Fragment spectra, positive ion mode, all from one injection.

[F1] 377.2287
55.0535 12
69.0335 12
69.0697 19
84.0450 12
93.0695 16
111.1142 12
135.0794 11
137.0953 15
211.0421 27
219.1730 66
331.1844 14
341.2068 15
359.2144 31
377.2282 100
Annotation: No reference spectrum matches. No confident formula. Neutral losses: 2 H2O to 341.2068. Low-mass fragments fit 93.0695 C7H9+, 84.0450 C4H6NO+, 69.0697 C5H9+, 55.0535 C4H7+.

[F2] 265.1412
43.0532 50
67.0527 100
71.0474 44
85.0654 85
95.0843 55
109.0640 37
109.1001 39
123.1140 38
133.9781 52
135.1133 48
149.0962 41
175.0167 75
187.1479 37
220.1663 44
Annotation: Best ion formula, uncertain: C15H21O4+. The call may need more than this one scan. Some main peaks are unassigned, so the spectrum may be mixed.

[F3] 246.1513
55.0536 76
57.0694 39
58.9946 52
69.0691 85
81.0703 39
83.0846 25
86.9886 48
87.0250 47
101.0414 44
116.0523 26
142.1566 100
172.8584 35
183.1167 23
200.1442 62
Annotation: Ion formula C12H24NO2S+; adduct and structure open. Likely class: Carboxylic acids and derivatives. Confidence 1.00.
Assigned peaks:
  116.0523: C5H10NS+
  101.0414: C5H9S+
  87.0250: C4H7S+
  86.9886: C3H3OS+
  83.0846: C6H11+
  81.0703: C6H9+
  69.0691: C5H9+
  58.9946: C2H3S+
  57.0694: C4H9+
  55.0536: C4H7+

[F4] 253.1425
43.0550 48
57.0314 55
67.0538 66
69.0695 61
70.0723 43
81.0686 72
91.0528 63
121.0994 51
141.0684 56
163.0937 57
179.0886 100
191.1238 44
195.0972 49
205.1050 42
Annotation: Best ion formula, uncertain: C14H21O4+. The call may need more than this one scan. Some main peaks are unassigned, so the spectrum may be mixed.

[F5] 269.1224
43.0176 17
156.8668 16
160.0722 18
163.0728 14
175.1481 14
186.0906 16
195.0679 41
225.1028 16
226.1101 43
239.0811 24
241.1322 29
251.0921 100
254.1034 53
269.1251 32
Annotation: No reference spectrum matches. No confident formula. Low-mass fragments fit 43.0176 C2H3O+.

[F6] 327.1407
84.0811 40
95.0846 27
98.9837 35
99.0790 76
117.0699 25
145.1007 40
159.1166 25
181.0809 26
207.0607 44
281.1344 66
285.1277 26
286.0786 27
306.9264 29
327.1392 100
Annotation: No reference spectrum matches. No confident formula. Neutral losses: CH2O2 to 281.1344. Low-mass fragments fit 159.1166 C12H15+, 145.1007 C11H13+, 117.0699 C9H9+, 84.0811 C5H10N+.

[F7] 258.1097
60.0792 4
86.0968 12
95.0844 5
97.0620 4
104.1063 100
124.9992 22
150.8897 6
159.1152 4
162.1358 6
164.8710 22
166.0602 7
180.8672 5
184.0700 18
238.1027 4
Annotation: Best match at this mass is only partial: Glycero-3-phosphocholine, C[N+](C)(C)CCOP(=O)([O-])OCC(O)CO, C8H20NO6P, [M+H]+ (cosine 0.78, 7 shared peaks). No confident formula. Low-mass fragments fit 104.1063 C5H14NO+, 86.0968 C5H12N+.

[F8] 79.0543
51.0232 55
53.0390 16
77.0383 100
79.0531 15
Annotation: Best ion formula, uncertain: C6H7+.

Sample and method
Sample origin: Homo sapiens
Acquired on: 6545 Q-TOF LC/MS
Dataset: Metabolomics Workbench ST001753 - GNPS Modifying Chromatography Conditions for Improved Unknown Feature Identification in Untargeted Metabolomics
